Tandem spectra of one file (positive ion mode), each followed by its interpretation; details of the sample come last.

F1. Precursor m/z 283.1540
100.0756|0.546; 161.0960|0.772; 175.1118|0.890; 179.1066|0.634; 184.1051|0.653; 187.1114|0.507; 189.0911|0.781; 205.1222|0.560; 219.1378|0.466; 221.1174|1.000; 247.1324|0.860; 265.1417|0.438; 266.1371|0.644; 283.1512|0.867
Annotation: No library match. No formula scored well. Losses from the precursor: 2 H2O to 247.1324, CH2O2 + H2O to 219.1378. By mass alone: 100.0756 C5H10NO+. Elutes at 4.5 min.

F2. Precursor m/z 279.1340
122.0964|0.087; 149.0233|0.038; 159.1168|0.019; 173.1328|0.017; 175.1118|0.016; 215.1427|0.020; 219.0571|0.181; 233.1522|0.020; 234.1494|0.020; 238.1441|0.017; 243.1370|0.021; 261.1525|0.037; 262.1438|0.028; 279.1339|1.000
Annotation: Tentative composition C14H19N2O4+. The call may need more than this one scan. Elutes at 4.5 min.

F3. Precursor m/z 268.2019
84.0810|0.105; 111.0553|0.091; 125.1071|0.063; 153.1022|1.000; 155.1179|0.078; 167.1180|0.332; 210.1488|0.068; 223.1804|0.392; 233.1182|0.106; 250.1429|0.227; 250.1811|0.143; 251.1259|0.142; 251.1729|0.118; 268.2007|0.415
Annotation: Tentative composition C14H26N3O2+. Confidence 0.78. Elutes at 4.5 min.

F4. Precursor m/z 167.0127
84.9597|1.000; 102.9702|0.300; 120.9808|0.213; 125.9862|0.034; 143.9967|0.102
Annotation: Reads as inorganic or metal-containing ion. Confidence 0.80. Elutes at 4.6 min.

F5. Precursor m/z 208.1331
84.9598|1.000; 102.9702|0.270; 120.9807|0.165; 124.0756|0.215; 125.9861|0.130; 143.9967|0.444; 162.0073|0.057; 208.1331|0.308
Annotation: Composition C12H18NO2+; not identified further. This ion alone may not settle the call. Much of the strong signal is not assigned to this ion. Elutes at 4.7 min.

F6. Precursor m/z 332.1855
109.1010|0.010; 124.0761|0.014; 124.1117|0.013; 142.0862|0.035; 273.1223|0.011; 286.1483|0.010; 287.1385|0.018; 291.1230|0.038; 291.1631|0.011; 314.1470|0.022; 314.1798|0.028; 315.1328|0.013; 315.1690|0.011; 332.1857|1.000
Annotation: Tentative composition C19H26NO4+. Elutes at 4.7 min.

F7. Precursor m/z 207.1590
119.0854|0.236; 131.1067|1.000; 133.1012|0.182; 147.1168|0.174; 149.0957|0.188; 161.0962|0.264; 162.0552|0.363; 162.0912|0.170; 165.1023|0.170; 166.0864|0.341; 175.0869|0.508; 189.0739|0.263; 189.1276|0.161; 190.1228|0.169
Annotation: Tentative composition C10H23O4+. Much of the strong signal is not assigned to this ion. Elutes at 4.7 min.

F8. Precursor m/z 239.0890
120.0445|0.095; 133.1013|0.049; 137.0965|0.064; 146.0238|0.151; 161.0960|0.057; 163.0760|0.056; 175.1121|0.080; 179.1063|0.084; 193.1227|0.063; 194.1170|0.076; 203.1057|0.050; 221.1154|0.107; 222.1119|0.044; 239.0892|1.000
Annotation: Tentative composition C10H16NaO5+. A better scan would help confirm this. Elutes at 4.7 min.

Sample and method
Source given for the study: environmental samples
Acquired on: Q Exactive
Sample: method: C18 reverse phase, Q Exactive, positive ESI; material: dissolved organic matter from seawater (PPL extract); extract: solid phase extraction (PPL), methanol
Dataset: Lab ETNP 2017 and 2018
MassIVE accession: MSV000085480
